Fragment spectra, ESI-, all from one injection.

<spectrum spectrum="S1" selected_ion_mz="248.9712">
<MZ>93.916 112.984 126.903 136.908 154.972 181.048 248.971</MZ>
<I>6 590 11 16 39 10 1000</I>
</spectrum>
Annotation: Reads as inorganic or metal-containing ion. A better scan would help confirm this. The spectrum may be mixed. RT 17.2 min. Energy setting: 25.

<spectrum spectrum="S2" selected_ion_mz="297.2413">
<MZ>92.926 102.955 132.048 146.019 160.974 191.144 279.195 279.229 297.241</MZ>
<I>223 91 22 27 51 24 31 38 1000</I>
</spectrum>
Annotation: Reads as inorganic or metal-containing ion. RT 17.2 min. Energy setting: 25.

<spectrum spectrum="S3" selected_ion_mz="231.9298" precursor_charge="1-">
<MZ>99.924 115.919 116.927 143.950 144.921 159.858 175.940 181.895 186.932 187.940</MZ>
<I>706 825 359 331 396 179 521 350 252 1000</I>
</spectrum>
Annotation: Reads as inorganic or metal-containing ion. RT 17.2 min. Energy setting: 25.

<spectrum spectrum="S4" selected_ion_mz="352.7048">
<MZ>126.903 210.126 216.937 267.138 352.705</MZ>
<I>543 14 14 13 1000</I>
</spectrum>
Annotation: Reads as inorganic or metal-containing ion. A better scan would help confirm this. RT 17.2 min. Energy setting: 25.

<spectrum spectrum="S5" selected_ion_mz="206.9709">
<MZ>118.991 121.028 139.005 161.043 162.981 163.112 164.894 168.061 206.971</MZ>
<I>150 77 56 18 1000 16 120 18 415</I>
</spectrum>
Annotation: Reads as inorganic or metal-containing ion. A better scan would help confirm this. RT 17.3 min. Energy setting: 25.

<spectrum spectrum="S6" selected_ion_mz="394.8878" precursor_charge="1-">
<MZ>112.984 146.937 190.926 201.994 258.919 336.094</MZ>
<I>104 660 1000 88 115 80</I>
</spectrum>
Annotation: Reads as inorganic or metal-containing ion. RT 17.3 min. Energy setting: 25.

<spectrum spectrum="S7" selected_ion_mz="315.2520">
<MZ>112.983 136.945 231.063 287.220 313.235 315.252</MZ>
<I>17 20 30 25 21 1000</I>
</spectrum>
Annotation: Ion formula C18H35O4-; adduct and structure open. RT 17.3 min. Energy setting: 25.

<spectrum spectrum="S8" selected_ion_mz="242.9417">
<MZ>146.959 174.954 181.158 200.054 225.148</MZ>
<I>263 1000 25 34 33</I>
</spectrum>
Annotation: Reads as inorganic or metal-containing ion. A better scan would help confirm this. RT 17.3 min. Energy setting: 25.

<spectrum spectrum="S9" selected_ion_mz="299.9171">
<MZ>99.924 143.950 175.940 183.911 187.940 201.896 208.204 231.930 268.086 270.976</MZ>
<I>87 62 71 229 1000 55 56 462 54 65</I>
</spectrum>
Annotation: Reads as inorganic or metal-containing ion. RT 17.3 min. Energy setting: 25.

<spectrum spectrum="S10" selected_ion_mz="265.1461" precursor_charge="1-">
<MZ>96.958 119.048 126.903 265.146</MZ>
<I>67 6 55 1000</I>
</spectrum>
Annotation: Ion formula probably C12H25O4S-. RT 17.3 min. Energy setting: 25.

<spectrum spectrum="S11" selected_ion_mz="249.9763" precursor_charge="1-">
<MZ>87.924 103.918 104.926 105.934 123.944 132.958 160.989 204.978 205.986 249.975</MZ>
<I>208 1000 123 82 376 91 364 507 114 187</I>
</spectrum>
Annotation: Reads as inorganic or metal-containing ion. RT 17.3 min. Energy setting: 25.

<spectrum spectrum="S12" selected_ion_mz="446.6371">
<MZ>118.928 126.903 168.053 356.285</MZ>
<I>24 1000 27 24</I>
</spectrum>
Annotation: Reads as inorganic or metal-containing ion. RT 17.3 min. Energy setting: 25.

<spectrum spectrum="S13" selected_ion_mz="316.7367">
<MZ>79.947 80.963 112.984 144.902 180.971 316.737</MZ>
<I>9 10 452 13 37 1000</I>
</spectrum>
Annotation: Reads as inorganic or metal-containing ion. RT 17.3 min. Energy setting: 25.

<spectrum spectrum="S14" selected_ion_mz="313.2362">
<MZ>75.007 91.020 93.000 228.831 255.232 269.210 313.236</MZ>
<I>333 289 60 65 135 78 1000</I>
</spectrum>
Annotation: Ion formula probably C18H33O4-. A better scan would help confirm this. RT 17.3 min. Energy setting: 25.

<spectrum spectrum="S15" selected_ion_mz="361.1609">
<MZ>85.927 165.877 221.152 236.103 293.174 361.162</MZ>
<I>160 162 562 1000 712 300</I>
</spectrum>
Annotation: Likely formula C17H26O4 ([M-H+HCOONa]-, ion C18H26NaO6-). Another ion of the same compound would help confirm this. RT 17.3 min. Energy setting: 25.
Assigned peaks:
- 221.152 = C14H21O2-
- 236.103 = C13H16O4-•
- 293.174 = C17H25O4-
- 361.162 = precursor

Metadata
Source: Mus musculus
Mass spectrometer: Thermo Q Exactive Plus Orbitrap
Sample: genotype: LBP overexpression knock-in (LBP KI/KI); time: 16 weeks; method: negative mode, reversed phase C18; treatment: high-fat diet; material: liver; chromatography: Reversed phase; ACQUITY UPLC CSH C18 (100 x 2.1mm,1.7um)
Data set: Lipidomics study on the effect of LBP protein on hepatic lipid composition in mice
